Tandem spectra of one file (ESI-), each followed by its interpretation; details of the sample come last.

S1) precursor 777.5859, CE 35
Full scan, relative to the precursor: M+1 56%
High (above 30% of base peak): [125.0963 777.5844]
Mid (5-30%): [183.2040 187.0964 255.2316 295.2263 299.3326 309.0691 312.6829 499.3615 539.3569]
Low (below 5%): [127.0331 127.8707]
Best ion formula, uncertain: C46H81O9-. Observed at 4.5 min.
Annotated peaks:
777.5844 C46H81O9- precursor
539.3569 C30H51O8-
499.3615 C28H51O7-
299.3326 C20H43O-
295.2263 C18H31O3-
255.2316 C16H31O2-
187.0964 C9H15O4-
125.0963 C8H13O-

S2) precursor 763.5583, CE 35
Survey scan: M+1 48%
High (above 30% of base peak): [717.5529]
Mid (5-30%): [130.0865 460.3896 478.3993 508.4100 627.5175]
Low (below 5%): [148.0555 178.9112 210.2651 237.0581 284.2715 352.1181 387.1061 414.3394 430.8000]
Best ion formula, uncertain: C40H80N2O9P-. A better scan would help confirm this. Observed at 4.5 min.
Annotated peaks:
717.5529 C39H78N2O7P- loss of CH2O2
508.4100 C27H59NO5P-
478.3993 C26H57NO4P-
460.3896 C26H55NO3P-
130.0865 C6H12NO2-

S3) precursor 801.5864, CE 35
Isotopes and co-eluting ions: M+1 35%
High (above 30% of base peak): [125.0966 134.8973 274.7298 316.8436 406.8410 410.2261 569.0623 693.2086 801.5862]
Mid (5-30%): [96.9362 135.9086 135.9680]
Best ion formula, uncertain: C48H81O9-. This ion alone may not settle the call. Some main peaks are unassigned, so the spectrum may be mixed. Observed at 4.5 min.

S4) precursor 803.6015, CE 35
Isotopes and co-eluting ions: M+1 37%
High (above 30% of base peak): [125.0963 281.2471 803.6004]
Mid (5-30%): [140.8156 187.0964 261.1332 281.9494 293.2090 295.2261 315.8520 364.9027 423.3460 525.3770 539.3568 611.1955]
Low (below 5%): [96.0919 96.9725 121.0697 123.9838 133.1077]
Best ion formula, uncertain: C48H83O9-. Observed at 4.6 min.
Annotated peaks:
803.6004 C48H83O9- precursor
539.3568 C30H51O8-
525.3770 C30H53O7-
423.3460 C26H47O4-
295.2261 C18H31O3-
293.2090 C18H29O3-
281.2471 C18H33O2-
261.1332 C12H21O6-
187.0964 C9H15O4-
125.0963 C8H13O-

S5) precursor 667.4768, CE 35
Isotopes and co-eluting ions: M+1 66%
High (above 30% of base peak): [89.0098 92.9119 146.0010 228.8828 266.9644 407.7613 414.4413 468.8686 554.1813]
Best ion formula, uncertain: C38H67O9-. This ion alone may not settle the call. Some main peaks are unassigned, so the spectrum may be mixed. Observed at 4.6 min.

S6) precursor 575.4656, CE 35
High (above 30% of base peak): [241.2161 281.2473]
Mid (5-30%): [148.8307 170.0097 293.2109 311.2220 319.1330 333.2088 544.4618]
Best ion formula, uncertain: C36H63O5-. A better scan would help confirm this. The spectrum may be mixed. Observed at 4.6 min.
Annotated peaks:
333.2088 C20H29O4-
311.2220 C18H31O4-
293.2109 C18H29O3-
281.2473 C18H33O2-
241.2161 C15H29O2-

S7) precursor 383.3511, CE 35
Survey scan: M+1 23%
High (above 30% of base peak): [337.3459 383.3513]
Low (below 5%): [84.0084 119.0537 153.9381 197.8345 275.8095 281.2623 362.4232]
Best ion formula, uncertain: C24H47O3-. Observed at 4.6 min.
Annotated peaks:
383.3513 C24H47O3- precursor
337.3459 C23H45O- loss of CH2O2

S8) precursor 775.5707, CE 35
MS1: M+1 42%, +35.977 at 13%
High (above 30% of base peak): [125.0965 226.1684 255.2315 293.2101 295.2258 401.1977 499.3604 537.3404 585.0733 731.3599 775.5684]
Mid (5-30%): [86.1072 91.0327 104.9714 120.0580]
C46H79O9-; most likely C46H80O9 as [M-H]-. No structure assigned. A better scan would help confirm this. Observed at 4.6 min.
Annotated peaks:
775.5684 C46H79O9- precursor
537.3404 C30H49O8-
499.3604 C28H51O7-
401.1977 C23H29O6-
295.2258 C18H31O3-
293.2101 C18H29O3-
255.2315 C16H31O2-
125.0965 C8H13O-

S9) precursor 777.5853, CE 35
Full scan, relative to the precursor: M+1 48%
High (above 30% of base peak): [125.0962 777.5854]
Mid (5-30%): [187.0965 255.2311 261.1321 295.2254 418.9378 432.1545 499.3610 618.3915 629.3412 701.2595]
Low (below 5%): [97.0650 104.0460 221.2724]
Best ion formula, uncertain: C46H81O9-. Observed at 4.6 min.
Annotated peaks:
777.5854 C46H81O9- precursor
499.3610 C28H51O7-
295.2254 C18H31O3-
261.1321 C12H21O6-
255.2311 C16H31O2-
187.0965 C9H15O4-
125.0962 C8H13O-
97.0650 C6H9O-

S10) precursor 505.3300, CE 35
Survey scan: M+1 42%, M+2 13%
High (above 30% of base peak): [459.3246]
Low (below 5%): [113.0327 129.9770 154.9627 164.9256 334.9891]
Ion formula C33H45O4-; adduct and structure open. A better scan would help confirm this. Observed at 4.6 min.
Annotated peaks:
459.3246 C32H43O2- loss of CH2O2

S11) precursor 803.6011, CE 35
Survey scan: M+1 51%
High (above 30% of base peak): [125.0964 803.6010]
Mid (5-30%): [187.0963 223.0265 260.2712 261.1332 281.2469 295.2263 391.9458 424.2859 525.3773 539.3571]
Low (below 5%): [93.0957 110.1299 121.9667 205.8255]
Best ion formula, uncertain: C48H83O9-. Observed at 4.6 min.
Annotated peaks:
803.6010 C48H83O9- precursor
539.3571 C30H51O8-
525.3773 C30H53O7-
295.2263 C18H31O3-
281.2469 C18H33O2-
261.1332 C12H21O6-
187.0963 C9H15O4-
125.0964 C8H13O-

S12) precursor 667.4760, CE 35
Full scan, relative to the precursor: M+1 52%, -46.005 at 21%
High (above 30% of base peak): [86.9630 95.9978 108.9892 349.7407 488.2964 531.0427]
Best ion formula, uncertain: C38H67O9-. This ion alone may not settle the call. Some main peaks are unassigned, so the spectrum may be mixed. Observed at 4.6 min.

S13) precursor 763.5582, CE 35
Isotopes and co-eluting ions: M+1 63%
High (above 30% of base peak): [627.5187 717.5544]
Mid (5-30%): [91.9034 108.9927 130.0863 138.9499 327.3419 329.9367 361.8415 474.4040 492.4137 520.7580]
Best ion formula, uncertain: C40H80N2O9P-. A better scan would help confirm this. Observed at 4.6 min.
Annotated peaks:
717.5544 C39H78N2O7P- loss of CH2O2
492.4137 C27H59NO4P-
474.4040 C27H57NO3P-
130.0863 C6H12NO2-

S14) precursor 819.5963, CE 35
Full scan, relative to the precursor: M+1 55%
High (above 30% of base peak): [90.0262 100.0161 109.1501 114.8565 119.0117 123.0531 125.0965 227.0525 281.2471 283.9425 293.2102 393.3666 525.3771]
Ion formula C48H83O10-; adduct and structure open. A better scan would help confirm this. Observed at 4.6 min.

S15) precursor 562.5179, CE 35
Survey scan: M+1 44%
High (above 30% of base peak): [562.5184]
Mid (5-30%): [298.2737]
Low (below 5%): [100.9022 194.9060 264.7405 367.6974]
Best ion formula, uncertain: C36H68NO3-. A better scan would help confirm this. Observed at 4.6 min.
Annotated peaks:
562.5184 C36H68NO3- precursor
298.2737 C18H36NO2-

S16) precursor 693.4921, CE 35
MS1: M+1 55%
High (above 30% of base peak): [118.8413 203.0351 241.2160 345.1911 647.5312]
C38H68F3O7-; most likely C36H68O5 as [M+CF3COO]-. No structure assigned. Likely class: Fatty Acyls. This ion alone may not settle the call. Observed at 4.6 min.
Annotated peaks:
241.2160 C15H29O2-

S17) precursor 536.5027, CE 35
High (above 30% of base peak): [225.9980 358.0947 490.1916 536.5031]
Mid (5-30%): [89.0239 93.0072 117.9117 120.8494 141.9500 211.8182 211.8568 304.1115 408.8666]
Best ion formula, uncertain: C34H66NO3-. A better scan would help confirm this. Some main peaks are unassigned, so the spectrum may be mixed. The spectrum may be mixed. Observed at 4.6 min.

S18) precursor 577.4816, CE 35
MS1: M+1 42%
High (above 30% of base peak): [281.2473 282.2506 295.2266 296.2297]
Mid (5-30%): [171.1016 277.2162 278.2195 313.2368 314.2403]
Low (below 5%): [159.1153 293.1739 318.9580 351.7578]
Ion formula C36H65O5-; adduct and structure open. Some main peaks are unassigned, so the spectrum may be mixed. Observed at 4.6 min.

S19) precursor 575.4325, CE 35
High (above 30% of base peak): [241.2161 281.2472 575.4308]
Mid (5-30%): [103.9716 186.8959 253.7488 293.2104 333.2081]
Best ion formula, uncertain: C35H59O6-. A better scan would help confirm this. The spectrum may be mixed. Observed at 4.7 min.
Annotated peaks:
575.4308 C35H59O6- precursor
333.2081 C20H29O4-
293.2104 C18H29O3-
281.2472 C18H33O2-
241.2161 C15H29O2-

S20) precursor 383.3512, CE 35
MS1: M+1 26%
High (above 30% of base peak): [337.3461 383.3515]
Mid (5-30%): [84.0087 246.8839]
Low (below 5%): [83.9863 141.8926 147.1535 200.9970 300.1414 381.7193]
Ion formula C24H47O3-; adduct and structure open. A better scan would help confirm this. Observed at 4.7 min.

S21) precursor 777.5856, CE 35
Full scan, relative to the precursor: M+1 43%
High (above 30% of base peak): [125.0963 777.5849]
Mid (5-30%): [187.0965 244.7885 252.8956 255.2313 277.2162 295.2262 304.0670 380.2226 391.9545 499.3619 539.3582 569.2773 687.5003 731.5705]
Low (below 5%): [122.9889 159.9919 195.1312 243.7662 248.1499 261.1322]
Best ion formula, uncertain: C46H81O9-. Observed at 4.7 min.
Annotated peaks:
777.5849 C46H81O9- precursor
539.3582 C30H51O8-
499.3619 C28H51O7-
295.2262 C18H31O3-
277.2162 C18H29O2-
261.1322 C12H21O6-
255.2313 C16H31O2-
187.0965 C9H15O4-
125.0963 C8H13O-

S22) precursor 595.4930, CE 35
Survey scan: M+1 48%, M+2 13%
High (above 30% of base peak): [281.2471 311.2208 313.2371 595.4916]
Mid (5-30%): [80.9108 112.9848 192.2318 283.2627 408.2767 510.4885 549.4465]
Best ion formula, uncertain: C36H67O6-. Observed at 4.7 min.
Annotated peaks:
595.4916 C36H67O6- precursor
549.4465 C34H61O5- loss of C2H6O
313.2371 C18H33O4-
311.2208 C18H31O4-
283.2627 C18H35O2-
281.2471 C18H33O2-

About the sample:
Acquired on: Obitrap ID-X Tribrid
Sample metadata: run type: pooled QC; method: HILIC, negative ESI, metabolomics; material: Bone
Title: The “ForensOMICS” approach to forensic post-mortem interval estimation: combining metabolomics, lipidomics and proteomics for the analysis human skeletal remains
